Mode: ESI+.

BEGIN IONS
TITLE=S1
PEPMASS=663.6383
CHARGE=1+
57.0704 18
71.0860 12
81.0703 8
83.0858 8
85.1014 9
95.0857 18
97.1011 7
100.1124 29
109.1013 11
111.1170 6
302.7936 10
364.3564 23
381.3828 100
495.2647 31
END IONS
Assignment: Best ion formula, uncertain: C42H83N2O3+. Another ion of the same compound would help confirm this. The spectrum may be mixed. Retention time: 1332 s. Collision energy 30.

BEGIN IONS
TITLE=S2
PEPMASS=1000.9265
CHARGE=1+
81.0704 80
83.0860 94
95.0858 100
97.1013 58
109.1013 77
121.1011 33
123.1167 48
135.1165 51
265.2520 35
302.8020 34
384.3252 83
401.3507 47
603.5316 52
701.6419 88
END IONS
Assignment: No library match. No confident formula. Retention time: 1333 s. Collision energy 30.

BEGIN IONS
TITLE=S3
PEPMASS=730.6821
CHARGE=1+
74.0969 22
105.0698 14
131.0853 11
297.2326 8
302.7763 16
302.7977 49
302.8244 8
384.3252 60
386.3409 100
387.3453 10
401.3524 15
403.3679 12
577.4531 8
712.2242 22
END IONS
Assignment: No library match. No confident formula. Retention time: 1333 s. Collision energy 30.

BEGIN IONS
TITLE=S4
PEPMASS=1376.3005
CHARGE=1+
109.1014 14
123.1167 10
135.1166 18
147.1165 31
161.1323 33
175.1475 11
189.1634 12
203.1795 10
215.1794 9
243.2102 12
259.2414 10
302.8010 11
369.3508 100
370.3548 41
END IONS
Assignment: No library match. No confident formula. Retention time: 1333 s. Collision energy 30.

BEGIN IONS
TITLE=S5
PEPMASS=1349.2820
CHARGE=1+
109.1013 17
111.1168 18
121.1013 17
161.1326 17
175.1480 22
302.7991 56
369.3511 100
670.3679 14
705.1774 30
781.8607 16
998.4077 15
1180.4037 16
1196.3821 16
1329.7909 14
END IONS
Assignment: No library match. No confident formula. Retention time: 1334 s. Collision energy 30.

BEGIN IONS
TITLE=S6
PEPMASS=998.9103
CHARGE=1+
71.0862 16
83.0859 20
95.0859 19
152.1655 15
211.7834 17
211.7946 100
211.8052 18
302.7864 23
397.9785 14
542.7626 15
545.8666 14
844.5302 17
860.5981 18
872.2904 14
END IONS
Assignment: Best ion formula, uncertain: C64H120NO6+. Some main peaks are unassigned, so the spectrum may be mixed. Retention time: 1334 s. Collision energy 30.

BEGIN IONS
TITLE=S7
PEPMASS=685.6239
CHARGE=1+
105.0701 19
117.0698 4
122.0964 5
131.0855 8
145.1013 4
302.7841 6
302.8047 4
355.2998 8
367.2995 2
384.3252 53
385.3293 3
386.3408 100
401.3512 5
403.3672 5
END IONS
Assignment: Best ion formula, uncertain: C44H81N2O3+. Retention time: 1334 s. Collision energy 30.

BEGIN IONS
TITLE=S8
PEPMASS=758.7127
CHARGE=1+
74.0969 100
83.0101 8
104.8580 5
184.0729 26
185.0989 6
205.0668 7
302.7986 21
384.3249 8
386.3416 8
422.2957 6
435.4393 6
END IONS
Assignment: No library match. Tentative formulas, best first: C51H93NNaO+, score 0.23; C48H92N3O3+, score 0.17; C46H97NO4P+, score 0.13. Retention time: 1334 s. Collision energy 30.

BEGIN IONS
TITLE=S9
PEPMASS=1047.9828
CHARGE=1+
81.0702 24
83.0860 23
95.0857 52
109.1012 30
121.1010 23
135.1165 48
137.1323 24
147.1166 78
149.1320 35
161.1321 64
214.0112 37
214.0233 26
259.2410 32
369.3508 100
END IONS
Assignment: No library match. No confident formula. Retention time: 1335 s. Collision energy 30.

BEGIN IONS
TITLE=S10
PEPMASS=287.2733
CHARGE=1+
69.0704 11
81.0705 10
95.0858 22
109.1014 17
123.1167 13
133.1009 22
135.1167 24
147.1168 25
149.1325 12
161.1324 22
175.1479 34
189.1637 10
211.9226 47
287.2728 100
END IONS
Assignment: Composition C21H35+; not identified further. Retention time: 1335 s. Collision energy 30.
Peaks:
  m/z 69.0704 C5H9+
  m/z 81.0705 C6H9+
  m/z 95.0858 C7H11+
  m/z 109.1014 C8H13+
  m/z 123.1167 C9H15+
  m/z 133.1009 C10H13+
  m/z 135.1167 C10H15+
  m/z 147.1168 C11H15+
  m/z 149.1325 C11H17+
  m/z 161.1324 C12H17+
  m/z 175.1479 C13H19+
  m/z 189.1637 C14H21+ (C7H14 lost)
  m/z 287.2728 precursor

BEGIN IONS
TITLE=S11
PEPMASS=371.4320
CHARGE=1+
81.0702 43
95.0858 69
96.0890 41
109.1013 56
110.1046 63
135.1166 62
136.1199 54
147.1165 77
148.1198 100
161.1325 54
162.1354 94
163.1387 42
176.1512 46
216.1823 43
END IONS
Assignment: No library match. No confident formula. The spectrum may be mixed. Retention time: 1335 s. Collision energy 30.

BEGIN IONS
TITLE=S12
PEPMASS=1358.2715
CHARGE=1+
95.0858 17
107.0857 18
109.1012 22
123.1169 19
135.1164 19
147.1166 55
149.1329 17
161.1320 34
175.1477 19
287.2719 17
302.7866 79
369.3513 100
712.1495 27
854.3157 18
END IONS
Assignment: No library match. No confident formula. Retention time: 1335 s. Collision energy 30.

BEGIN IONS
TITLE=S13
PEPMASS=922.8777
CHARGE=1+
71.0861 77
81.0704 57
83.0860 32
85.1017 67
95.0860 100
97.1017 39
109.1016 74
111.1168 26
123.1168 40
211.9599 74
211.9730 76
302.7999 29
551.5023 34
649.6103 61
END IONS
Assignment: Best ion formula, uncertain: C58H116NO6+. Retention time: 1336 s. Collision energy 30.
Peaks:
  m/z 71.0861 C5H11+
  m/z 81.0704 C6H9+
  m/z 83.0860 C6H11+
  m/z 85.1017 C6H13+
  m/z 95.0860 C7H11+
  m/z 97.1017 C7H13+
  m/z 109.1016 C8H13+
  m/z 111.1168 C8H15+
  m/z 123.1168 C9H15+

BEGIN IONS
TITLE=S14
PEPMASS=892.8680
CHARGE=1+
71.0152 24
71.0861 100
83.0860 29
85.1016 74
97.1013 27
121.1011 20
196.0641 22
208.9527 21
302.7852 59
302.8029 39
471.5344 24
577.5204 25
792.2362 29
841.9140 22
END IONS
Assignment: Best ion formula, uncertain: C57H114NO5+. Retention time: 1336 s. Collision energy 30.

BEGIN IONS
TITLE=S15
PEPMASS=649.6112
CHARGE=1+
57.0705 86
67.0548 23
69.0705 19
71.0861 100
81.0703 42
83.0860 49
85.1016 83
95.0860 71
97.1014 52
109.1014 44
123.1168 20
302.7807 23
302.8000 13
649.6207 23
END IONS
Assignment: Best ion formula, uncertain: C42H81O4+. Retention time: 1336 s. Collision energy 30.
Peaks:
  m/z 57.0705 C4H9+
  m/z 67.0548 C5H7+
  m/z 69.0705 C5H9+
  m/z 71.0861 C5H11+
  m/z 81.0703 C6H9+
  m/z 83.0860 C6H11+
  m/z 85.1016 C6H13+
  m/z 95.0860 C7H11+
  m/z 97.1014 C7H13+
  m/z 109.1014 C8H13+
  m/z 123.1168 C9H15+
  m/z 649.6207 precursor

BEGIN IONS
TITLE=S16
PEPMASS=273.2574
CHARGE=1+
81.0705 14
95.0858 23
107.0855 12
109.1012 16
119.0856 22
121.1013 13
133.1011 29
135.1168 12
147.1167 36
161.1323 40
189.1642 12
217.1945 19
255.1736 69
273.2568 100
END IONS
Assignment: Composition C20H33+; not identified further. Retention time: 1336 s. Collision energy 30.
Peaks:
  m/z 81.0705 C6H9+
  m/z 95.0858 C7H11+
  m/z 107.0855 C8H11+
  m/z 109.1012 C8H13+
  m/z 119.0856 C9H11+
  m/z 121.1013 C9H13+
  m/z 133.1011 C10H13+
  m/z 135.1168 C10H15+
  m/z 147.1167 C11H15+
  m/z 161.1323 C12H17+
  m/z 189.1642 C14H21+ (C6H12 lost)
  m/z 273.2568 precursor

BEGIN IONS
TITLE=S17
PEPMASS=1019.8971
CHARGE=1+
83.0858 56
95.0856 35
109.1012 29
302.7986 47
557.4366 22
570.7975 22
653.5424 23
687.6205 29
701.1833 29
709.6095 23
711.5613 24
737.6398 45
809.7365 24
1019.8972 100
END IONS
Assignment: Composition C65H120NaO6+; not identified further. Another ion of the same compound would help confirm this. Retention time: 1337 s. Collision energy 30.

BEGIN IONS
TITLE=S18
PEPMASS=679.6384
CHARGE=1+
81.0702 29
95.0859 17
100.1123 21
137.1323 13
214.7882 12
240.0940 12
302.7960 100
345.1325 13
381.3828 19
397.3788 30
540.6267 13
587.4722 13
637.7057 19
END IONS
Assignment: Best ion formula, uncertain: C47H83O2+. Another ion of the same compound would help confirm this. Some main peaks are unassigned, so the spectrum may be mixed. Retention time: 1337 s. Collision energy 30.

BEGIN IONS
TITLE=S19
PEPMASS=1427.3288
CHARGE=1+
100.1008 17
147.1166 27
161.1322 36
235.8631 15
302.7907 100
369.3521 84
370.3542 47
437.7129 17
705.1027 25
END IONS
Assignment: Best ion formula, uncertain: C98H172NO4+. Another ion of the same compound would help confirm this. Some main peaks are unassigned, so the spectrum may be mixed. Retention time: 1337 s. Collision energy 30.

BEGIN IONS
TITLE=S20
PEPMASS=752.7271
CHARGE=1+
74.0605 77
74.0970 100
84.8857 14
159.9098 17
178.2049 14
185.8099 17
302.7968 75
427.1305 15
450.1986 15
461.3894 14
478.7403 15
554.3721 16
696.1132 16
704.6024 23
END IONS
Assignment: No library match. No confident formula. The spectrum may be mixed. Retention time: 1337 s. Collision energy 30.

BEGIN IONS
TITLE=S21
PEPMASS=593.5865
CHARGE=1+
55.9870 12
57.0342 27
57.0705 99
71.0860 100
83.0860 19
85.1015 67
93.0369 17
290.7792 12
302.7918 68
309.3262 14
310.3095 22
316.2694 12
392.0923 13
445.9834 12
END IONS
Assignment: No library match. No confident formula. Retention time: 1338 s. Collision energy 30.

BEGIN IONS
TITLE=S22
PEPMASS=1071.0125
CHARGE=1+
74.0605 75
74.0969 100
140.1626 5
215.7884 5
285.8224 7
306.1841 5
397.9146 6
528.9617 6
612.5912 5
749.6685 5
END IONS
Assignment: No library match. No confident formula. Retention time: 1338 s. Collision energy 30.

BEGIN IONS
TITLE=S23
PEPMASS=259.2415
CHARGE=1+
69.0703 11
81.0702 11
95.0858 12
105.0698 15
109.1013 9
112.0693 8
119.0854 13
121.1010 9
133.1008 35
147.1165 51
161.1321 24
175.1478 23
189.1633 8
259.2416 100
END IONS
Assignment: Best ion formula, uncertain: C19H31+. Retention time: 1338 s. Collision energy 30.
Peaks:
  m/z 69.0703 C5H9+
  m/z 81.0702 C6H9+
  m/z 95.0858 C7H11+
  m/z 105.0698 C8H9+
  m/z 109.1013 C8H13+
  m/z 119.0854 C9H11+
  m/z 121.1010 C9H13+
  m/z 133.1008 C10H13+
  m/z 147.1165 C11H15+
  m/z 161.1321 C12H17+ (C7H14 lost)
  m/z 175.1478 C13H19+ (C6H12 lost)
  m/z 189.1633 C14H21+ (C5H10 lost)
  m/z 259.2416 precursor

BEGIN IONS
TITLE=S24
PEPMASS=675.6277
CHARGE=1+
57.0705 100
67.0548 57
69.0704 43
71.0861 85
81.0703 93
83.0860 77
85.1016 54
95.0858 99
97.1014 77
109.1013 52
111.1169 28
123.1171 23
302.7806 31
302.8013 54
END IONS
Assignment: Ion C44H83O4+, likely [M+H-H2O]+ of C44H84O5; structure open. Likely class: Glycerolipids. Retention time: 1338 s. Collision energy 30.
Peaks:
  m/z 57.0705 C4H9+
  m/z 67.0548 C5H7+
  m/z 69.0704 C5H9+
  m/z 71.0861 C5H11+
  m/z 81.0703 C6H9+
  m/z 83.0860 C6H11+
  m/z 85.1016 C6H13+
  m/z 95.0858 C7H11+
  m/z 97.1014 C7H13+
  m/z 109.1013 C8H13+
  m/z 111.1169 C8H15+
  m/z 123.1171 C9H15+

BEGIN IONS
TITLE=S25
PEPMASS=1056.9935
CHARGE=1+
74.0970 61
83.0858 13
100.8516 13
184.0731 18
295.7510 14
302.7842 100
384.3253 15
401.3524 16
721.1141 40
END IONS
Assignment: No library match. No confident formula. Retention time: 1338 s. Collision energy 30.

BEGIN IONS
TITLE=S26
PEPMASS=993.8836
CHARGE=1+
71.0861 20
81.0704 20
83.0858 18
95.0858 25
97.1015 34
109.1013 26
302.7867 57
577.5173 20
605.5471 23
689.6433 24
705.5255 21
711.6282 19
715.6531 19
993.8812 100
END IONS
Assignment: Best ion formula, uncertain: C65H117O6+. Retention time: 1339 s. Collision energy 30.

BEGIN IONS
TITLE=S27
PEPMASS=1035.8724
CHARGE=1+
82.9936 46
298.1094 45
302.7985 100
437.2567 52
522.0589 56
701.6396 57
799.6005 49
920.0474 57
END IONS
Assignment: Composition C65H120KO6+; not identified further. Another ion of the same compound would help confirm this. Some main peaks are unassigned, so the spectrum may be mixed. Retention time: 1339 s. Collision energy 30.

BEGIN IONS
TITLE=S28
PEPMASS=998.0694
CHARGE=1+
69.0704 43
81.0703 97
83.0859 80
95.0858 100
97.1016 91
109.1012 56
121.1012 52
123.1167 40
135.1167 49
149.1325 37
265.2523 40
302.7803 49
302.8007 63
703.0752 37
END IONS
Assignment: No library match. No confident formula. Retention time: 1339 s. Collision energy 30.

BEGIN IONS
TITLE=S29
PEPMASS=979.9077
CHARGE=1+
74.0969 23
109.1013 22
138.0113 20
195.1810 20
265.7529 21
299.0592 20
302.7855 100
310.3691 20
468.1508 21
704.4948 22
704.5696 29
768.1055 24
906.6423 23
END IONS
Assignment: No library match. No confident formula. Retention time: 1339 s. Collision energy 30.

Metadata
Instrument: Thermo Q Exactive HF-X Orbitrap
Study design: Hep3B liver cells expressing wild type or I148M mutant PNPLA3 were grown with or without oleic acid to study effects on the cellular lipidome. The design crosses genotype with oleic acid supplementation, with three biological replicates and technical injections each.
Method: data-dependent MS2, positive mode
Run type: pooled QC
Run details: material: Hep3B Cells; chromatography: Reversed phase; Thermo Accucore C30 (150 x 2.1mm,2.6um)
Project: Hep3B PNPLA3 wild type and PNPLA3(I148M) lipidomics
